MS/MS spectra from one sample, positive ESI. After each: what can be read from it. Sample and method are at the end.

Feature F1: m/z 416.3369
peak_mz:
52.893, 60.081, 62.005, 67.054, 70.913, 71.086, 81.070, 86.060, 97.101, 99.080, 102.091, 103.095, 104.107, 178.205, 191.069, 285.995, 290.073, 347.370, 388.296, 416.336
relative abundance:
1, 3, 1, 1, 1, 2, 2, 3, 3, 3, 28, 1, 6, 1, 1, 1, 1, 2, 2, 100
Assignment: Tentative composition C23H46NO5+. Estimated probability 0.85. tR 4.0 min.
Assigned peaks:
416.336 C23H46NO5+ precursor
104.107 C5H14NO+
102.091 C5H12NO+
99.080 C6H11O+
97.101 C7H13+
86.060 C4H8NO+
81.070 C6H9+
71.086 C5H11+
67.054 C5H7+
60.081 C3H10N+

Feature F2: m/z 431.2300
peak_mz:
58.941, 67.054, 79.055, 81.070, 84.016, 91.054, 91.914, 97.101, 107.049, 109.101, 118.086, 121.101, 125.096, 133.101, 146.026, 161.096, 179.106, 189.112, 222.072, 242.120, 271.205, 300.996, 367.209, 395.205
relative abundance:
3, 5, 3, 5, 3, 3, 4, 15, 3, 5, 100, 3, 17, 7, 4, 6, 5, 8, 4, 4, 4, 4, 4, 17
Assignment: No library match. No confident formula. Low-mass fragments fit 133.101 C10H13+, 118.086 C5H12NO2+, 97.101 C7H13+, 81.070 C6H9+. tR 4.1 min.

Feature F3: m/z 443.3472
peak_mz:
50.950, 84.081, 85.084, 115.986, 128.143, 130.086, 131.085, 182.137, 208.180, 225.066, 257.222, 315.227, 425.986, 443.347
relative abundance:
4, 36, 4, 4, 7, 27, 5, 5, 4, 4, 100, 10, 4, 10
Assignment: C24H47N2O5+; most likely C24H46N2O5 as [M+H]+. No structure assigned. A better scan would help confirm this. Estimated probability 0.72. tR 4.1 min.
Assigned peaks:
443.347 C24H47N2O5+ precursor
315.227 C16H31N2O4+
257.222 C14H29N2O2+
131.085 C10H11+
130.086 C6H12NO2+
128.143 C8H18N+
84.081 C5H10N+

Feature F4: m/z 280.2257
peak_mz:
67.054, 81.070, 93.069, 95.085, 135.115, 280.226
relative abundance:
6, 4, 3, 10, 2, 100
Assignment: Tentative composition C17H30NO2+. Estimated probability 0.63. tR 4.0 min.
Assigned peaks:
280.226 C17H30NO2+ precursor
95.085 C7H11+
93.069 C7H9+
81.070 C6H9+
67.054 C5H7+

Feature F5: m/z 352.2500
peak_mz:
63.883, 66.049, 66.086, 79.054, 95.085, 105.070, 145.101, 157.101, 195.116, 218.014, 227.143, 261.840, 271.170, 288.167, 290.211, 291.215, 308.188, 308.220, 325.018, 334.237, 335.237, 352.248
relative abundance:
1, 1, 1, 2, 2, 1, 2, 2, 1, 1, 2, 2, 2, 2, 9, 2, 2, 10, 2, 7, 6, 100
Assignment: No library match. No confident formula. Low-mass fragments fit 145.101 C11H13+, 105.070 C8H9+, 95.085 C7H11+, 79.054 C6H7+. tR 3.9 min.

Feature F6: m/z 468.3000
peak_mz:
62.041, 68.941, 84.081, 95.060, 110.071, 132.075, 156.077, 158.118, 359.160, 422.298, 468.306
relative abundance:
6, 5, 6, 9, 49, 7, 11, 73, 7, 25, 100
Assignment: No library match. No confident formula. Low-mass fragments fit 158.118 C8H16NO2+, 110.071 C5H8N3+, 95.060 C5H7N2+, 84.081 C5H10N+. Commonly read as 110.071 (histidine immonium), though other structures fit. tR 4.1 min.

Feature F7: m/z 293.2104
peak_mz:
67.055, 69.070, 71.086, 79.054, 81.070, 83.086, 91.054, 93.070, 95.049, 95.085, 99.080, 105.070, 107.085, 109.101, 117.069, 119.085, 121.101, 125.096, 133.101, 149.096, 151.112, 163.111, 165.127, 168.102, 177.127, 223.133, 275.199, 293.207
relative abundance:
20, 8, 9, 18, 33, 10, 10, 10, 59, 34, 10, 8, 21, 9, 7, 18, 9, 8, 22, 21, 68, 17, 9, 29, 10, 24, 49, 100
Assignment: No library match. No confident formula. Low-mass fragments fit 165.127 C11H17O+, 151.112 C10H15O+, 133.101 C10H13+, 121.101 C9H13+, 119.085 C9H11+, 117.069 C9H9+, 109.101 C8H13+, 107.085 C8H11+, 105.070 C8H9+, 99.080 C6H11O+, 95.085 C7H11+, 95.049 C6H7O+, 93.070 C7H9+, 91.054 C7H7+, 83.086 C6H11+, 81.070 C6H9+, 79.054 C6H7+, 71.086 C5H11+, 69.070 C5H9+, 67.055 C5H7+. Commonly read as 91.054 (benzyl or tropylium), though other structures fit. tR 4.0 min.

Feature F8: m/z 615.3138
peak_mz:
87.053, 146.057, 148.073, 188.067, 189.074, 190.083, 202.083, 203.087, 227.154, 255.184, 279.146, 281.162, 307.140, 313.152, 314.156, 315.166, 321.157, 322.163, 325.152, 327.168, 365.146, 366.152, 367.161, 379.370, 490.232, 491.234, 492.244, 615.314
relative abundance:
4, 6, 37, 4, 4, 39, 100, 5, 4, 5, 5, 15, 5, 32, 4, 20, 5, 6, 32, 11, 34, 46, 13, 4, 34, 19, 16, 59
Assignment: [M+Na]+ of C33H44N4O6; best candidate, uncertain: Urobilinogen, CCC1=C(C)C(Cc2[nH]c(Cc3[nH]c(CC4NC(=O)C(C)=C4CC)c(C)c3CCC(=O)O)c(CCC(=O)O)c2C)NC1=O. Likely class: Tetrapyrroles and derivatives. Estimated probability 0.63. tR 3.9 min.
Assigned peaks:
615.314 C33H44N4NaO6+ precursor
491.234 C32H31N2O3+
327.168 C17H24N2NaO3+
255.184 C17H23N2+
227.154 C15H19N2+
202.083 C10H13NNaO2+
190.083 C9H13NNaO2+
148.073 C7H11NNaO+
146.057 C7H9NNaO+
Possible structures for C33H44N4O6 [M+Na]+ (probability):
Urobilinogen, CCC1=C(C)C(Cc2[nH]c(Cc3[nH]c(CC4NC(=O)C(C)=C4CC)c(C)c3CCC(=O)O)c(CCC(=O)O)c2C)NC1=O: 0.63
CCC1=C(C)C(Cc2[nH]c(Cc3[nH]c(CC4NC(=O)C(CC)=C4C)c(C)c3CCC(=O)O)c(CCC(=O)O)c2C)NC1=O: 0.04
other: 0.33

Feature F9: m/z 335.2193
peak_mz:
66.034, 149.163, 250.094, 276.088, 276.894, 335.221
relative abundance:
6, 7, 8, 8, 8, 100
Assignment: Tentative composition C20H31O4+. A better scan would help confirm this. tR 4.0 min.

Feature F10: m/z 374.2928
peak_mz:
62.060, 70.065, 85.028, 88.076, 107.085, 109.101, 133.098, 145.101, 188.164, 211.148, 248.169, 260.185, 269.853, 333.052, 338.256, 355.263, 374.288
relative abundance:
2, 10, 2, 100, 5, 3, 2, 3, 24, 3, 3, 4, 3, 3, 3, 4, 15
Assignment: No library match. No confident formula. Low-mass fragments fit 88.076 C4H10NO+, 70.065 C4H8N+. tR 4.0 min.

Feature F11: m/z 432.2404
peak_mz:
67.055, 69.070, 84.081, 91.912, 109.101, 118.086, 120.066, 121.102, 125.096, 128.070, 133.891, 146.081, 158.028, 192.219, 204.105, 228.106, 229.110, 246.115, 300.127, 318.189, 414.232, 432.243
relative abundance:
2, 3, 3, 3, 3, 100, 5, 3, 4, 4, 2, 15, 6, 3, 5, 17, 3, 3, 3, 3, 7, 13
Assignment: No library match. Ranked ion formulas (unconfirmed): C21H38NO6S+ (score 0.84, explains 90%). If right, neutral C21H37NO6S, [M+H]+. Under C21H38NO6S+: main product ions: 414.232 C21H36NO5S+, 228.106 C11H18NO2S+, 204.105 C9H18NO2S+, 158.028 C6H8NO2S+, 146.081 C6H12NO3+, 125.096 C8H13O+, 120.066 C4H10NO3+, 118.086 C5H12NO2+. tR 4.0 min.

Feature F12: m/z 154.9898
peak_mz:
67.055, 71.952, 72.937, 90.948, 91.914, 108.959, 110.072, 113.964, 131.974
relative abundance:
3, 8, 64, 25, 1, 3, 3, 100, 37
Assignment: Reads as inorganic or metal-containing ion. Estimated probability 0.80. tR 3.9 min.

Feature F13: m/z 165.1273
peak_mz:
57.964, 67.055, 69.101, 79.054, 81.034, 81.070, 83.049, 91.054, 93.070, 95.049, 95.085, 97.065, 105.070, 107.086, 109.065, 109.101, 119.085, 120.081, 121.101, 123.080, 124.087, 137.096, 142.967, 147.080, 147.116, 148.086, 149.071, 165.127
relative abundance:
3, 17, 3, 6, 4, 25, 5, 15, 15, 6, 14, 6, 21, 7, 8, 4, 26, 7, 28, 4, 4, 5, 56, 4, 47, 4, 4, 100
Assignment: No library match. No confident formula. Mass differences fit H2O to 147.116, C2H6O to 119.085, C4H8 to 109.065, C5H8 to 97.065. Low-mass fragments fit 147.116 C11H15+, 137.096 C9H13O+, 123.080 C8H11O+, 121.101 C9H13+, 120.081 C8H10N+, 119.085 C9H11+, 109.101 C8H13+, 109.065 C7H9O+, 107.086 C8H11+, 105.070 C8H9+, 97.065 C6H9O+, 95.085 C7H11+, 95.049 C6H7O+, 93.070 C7H9+, 91.054 C7H7+, 83.049 C5H7O+, 81.070 C6H9+, 81.034 C5H5O+, 79.054 C6H7+, 67.055 C5H7+. Commonly read as 91.054 (benzyl or tropylium), though other structures fit. tR 4.1 min.

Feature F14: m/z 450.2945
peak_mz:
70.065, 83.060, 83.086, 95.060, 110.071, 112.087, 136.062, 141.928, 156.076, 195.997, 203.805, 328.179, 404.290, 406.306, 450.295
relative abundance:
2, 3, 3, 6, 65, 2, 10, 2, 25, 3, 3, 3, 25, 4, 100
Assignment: C24H40N3O5+; most likely C24H39N3O5 as [M+H]+. No structure assigned. A better scan would help confirm this. Estimated probability 0.71. tR 3.9 min.
Assigned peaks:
450.295 C24H40N3O5+ precursor
406.306 C23H40N3O3+ (CO2 lost)
404.290 C23H38N3O3+ (CH2O2 lost)
156.076 C6H10N3O2+
110.071 C5H8N3+
95.060 C5H7N2+
83.086 C6H11+
83.060 C4H7N2+

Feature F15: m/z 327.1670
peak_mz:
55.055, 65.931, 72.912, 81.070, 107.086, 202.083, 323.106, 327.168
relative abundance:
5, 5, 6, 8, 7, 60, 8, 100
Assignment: Tentative composition C17H24N2NaO3+. Estimated probability 0.72. tR 4.0 min.
Assigned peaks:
327.168 C17H24N2NaO3+ precursor
202.083 C10H13NNaO2+
107.086 C8H11+
81.070 C6H9+
55.055 C4H7+

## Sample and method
Organism: Mus musculus
Mass spectrometer: Q Exactive
Latitude and longitude as deposited: 42.06 N, 87.67 W
Material: stool
Sleep: ad libitum
Method: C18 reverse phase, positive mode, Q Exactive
Strain: C57BL/6N
Time: necropsy
Treatment: BBS (control)
Extract: methanol-water (1:1)
Data set: ONR Primary - Stool
